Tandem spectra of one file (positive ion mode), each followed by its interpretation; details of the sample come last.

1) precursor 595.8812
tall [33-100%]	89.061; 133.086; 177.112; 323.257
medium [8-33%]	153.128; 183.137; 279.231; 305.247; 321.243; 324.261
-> By mass alone: 89.061 C4H9O2+. Possible markers: 89.061 (polyethylene glycol unit). Retention time: 376 s.

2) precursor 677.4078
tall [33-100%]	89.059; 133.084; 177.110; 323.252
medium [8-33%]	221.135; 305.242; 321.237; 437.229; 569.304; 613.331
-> By mass alone: 89.059 C4H9O2+. Possible markers: 89.059 (polyethylene glycol unit). Retention time: 381 s.

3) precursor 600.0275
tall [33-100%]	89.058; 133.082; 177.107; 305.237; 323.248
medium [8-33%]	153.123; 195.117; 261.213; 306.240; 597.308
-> Unassigned. Retention time: 370 s.

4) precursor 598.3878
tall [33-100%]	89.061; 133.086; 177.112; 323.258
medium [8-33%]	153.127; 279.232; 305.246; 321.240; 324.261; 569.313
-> By mass alone: 89.061 C4H9O2+. Possible markers: 89.061 (polyethylene glycol unit). Retention time: 376 s.

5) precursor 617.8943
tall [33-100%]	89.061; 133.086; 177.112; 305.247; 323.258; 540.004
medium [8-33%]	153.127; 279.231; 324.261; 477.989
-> By mass alone: 89.061 C4H9O2+. Possible markers: 89.061 (polyethylene glycol unit). Retention time: 376 s.

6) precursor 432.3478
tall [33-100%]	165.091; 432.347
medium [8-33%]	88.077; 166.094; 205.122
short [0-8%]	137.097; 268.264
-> Best ion formula, uncertain: C27H46NO3+. Retention time: 367 s.
Peaks: m/z 88.077 C4H10NO+; m/z 165.091 C10H13O2+; m/z 205.122 C13H17O2+; m/z 268.264 C17H34NO+; m/z 432.347 C27H46NO3+ (precursor)

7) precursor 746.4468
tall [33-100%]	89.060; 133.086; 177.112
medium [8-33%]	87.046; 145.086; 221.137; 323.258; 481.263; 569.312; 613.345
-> By mass alone: 89.060 C4H9O2+. Possible markers: 89.060 (polyethylene glycol unit). Ranked ion formulas (unconfirmed): C41H64NO11+, score 0.24. Retention time: 364 s.

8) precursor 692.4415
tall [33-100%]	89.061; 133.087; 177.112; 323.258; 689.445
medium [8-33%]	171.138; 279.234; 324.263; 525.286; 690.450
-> Best ion formula, uncertain: C31H66NO15+. Retention time: 368 s.
Ranked candidates for C31H62O15 [M+NH4]+: CC(C)(C)OC(=O)CCOCCOCCOCCOCCOCCOCCOCCOCCOCCOCCOCCOCCO (0.43); none of these (0.57)
Peaks: m/z 89.061 C4H9O2+; m/z 171.138 C10H19O2+; m/z 279.234 C18H31O2+; m/z 323.258 C20H35O3+

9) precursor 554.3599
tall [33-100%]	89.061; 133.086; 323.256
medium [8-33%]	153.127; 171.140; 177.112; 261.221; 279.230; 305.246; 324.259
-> By mass alone: 171.140 C10H19O2+, 89.061 C4H9O2+. Possible markers: 89.061 (polyethylene glycol unit). Retention time: 374 s.

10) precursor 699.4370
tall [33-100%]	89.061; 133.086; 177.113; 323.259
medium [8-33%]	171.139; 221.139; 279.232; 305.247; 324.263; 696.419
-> Likely CCCCCCCCC=CCCCCCCCCOCCOCCOCCOCCOCCOCCOCCOC(=O)CS(=O)(=O)O or a close isomer (C34H66O12S, [M+H]+). Retention time: 366 s.
Ranked candidates for C34H66O12S [M+H]+: CCCCCCCCC=CCCCCCCCCOCCOCCOCCOCCOCCOCCOCCOC(=O)CS(=O)(=O)O (0.73); none of these (0.27)
Peaks: m/z 89.061 C4H9O2+; m/z 171.139 C10H19O2+; m/z 221.139 C10H21O5+; m/z 279.232 C18H31O2+; m/z 305.247 C20H33O2+; m/z 323.259 C20H35O3+

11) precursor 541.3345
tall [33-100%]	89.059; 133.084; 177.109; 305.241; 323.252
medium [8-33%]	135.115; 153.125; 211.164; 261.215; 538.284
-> By mass alone: 89.059 C4H9O2+. Possible markers: 89.059 (polyethylene glycol unit). Retention time: 369 s.

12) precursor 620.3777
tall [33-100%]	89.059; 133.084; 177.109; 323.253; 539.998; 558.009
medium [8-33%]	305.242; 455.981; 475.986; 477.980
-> By mass alone: 89.059 C4H9O2+. Possible markers: 89.059 (polyethylene glycol unit). Retention time: 380 s.

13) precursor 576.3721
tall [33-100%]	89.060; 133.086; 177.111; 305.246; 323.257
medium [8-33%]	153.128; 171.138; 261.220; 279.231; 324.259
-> By mass alone: 89.060 C4H9O2+. Possible markers: 89.060 (polyethylene glycol unit). Retention time: 374 s.

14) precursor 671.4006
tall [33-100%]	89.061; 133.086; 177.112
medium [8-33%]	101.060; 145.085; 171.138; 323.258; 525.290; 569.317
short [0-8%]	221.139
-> By mass alone: 89.061 C4H9O2+. Possible markers: 89.061 (polyethylene glycol unit). Retention time: 364 s.

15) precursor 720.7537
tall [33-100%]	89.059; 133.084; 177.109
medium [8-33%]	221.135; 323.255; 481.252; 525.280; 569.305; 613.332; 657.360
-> By mass alone: 89.059 C4H9O2+. Possible markers: 89.059 (polyethylene glycol unit). Retention time: 363 s.

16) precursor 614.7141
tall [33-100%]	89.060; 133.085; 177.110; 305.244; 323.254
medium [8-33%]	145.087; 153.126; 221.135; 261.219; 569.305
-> By mass alone: 89.060 C4H9O2+. Possible markers: 89.060 (polyethylene glycol unit). Retention time: 372 s.

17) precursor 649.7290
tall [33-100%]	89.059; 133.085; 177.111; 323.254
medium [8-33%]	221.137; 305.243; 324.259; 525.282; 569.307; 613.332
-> By mass alone: 89.059 C4H9O2+. Possible markers: 89.059 (polyethylene glycol unit). Retention time: 373 s.

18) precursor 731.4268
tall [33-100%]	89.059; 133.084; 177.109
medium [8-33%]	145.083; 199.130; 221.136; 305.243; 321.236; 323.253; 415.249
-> By mass alone: 89.059 C4H9O2+. Possible markers: 89.059 (polyethylene glycol unit). Retention time: 381 s.

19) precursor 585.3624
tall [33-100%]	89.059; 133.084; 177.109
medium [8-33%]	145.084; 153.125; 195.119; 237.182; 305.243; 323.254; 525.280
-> By mass alone: 89.059 C4H9O2+. Possible markers: 89.059 (polyethylene glycol unit). Retention time: 380 s.

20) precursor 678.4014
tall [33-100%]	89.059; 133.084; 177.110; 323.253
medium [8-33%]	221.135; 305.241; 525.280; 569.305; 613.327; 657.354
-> Best ion formula, uncertain: C33H60NO13+. The call may need more than this one scan. Some main peaks are unassigned, so the spectrum may be mixed. Retention time: 381 s.

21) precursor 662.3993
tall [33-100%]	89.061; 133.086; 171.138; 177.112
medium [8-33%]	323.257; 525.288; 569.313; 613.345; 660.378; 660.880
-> By mass alone: 89.061 C4H9O2+. Possible markers: 89.061 (polyethylene glycol unit). Retention time: 365 s.

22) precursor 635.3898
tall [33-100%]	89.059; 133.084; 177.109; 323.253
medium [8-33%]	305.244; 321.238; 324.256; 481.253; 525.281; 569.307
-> By mass alone: 89.059 C4H9O2+. Possible markers: 89.059 (polyethylene glycol unit). Retention time: 382 s.

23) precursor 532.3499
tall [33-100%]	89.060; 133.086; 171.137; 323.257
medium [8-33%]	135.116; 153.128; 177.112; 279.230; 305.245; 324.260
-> By mass alone: 135.116 C10H15+, 89.060 C4H9O2+. Possible markers: 89.060 (polyethylene glycol unit). Retention time: 374 s.

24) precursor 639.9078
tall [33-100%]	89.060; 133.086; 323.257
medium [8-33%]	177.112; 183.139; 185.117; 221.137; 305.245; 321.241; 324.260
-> By mass alone: 89.060 C4H9O2+. Possible markers: 89.060 (polyethylene glycol unit). Retention time: 377 s.

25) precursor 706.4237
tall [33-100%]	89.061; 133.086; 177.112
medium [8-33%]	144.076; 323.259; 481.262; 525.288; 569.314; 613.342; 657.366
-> By mass alone: 144.076 C5H10N3O2+, 89.061 C4H9O2+. Possible markers: 89.061 (polyethylene glycol unit). Retention time: 364 s.

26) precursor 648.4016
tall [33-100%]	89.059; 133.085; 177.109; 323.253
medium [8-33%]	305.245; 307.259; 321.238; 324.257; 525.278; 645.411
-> By mass alone: 89.059 C4H9O2+. Possible markers: 89.059 (polyethylene glycol unit). Retention time: 383 s.

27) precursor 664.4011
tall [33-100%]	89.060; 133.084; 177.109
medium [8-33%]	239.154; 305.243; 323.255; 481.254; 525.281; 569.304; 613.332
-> By mass alone: 89.060 C4H9O2+. Possible markers: 89.060 (polyethylene glycol unit). Retention time: 382 s.

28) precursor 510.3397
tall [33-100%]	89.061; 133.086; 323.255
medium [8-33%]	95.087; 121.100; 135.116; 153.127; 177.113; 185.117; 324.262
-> By mass alone: 95.087 C7H11+, 89.061 C4H9O2+. Possible markers: 89.061 (polyethylene glycol unit). Retention time: 375 s.

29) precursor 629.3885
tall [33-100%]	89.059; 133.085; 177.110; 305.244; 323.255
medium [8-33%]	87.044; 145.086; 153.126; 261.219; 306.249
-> By mass alone: 89.059 C4H9O2+, 87.044 C4H7O2+. Possible markers: 89.059 (polyethylene glycol unit). Retention time: 372 s.

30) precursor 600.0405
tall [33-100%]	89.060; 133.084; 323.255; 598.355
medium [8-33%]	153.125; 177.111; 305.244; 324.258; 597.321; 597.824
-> By mass alone: 89.060 C4H9O2+. Possible markers: 89.060 (polyethylene glycol unit). Retention time: 373 s.

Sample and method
Source given for the study: food metagenome
Acquired on: maXis
Sample metadata: method: C18 reverse phase, positive ESI, maXis Impact HD; extract: ethanol-water
Study: GFOP - Food - Plate1-26;28
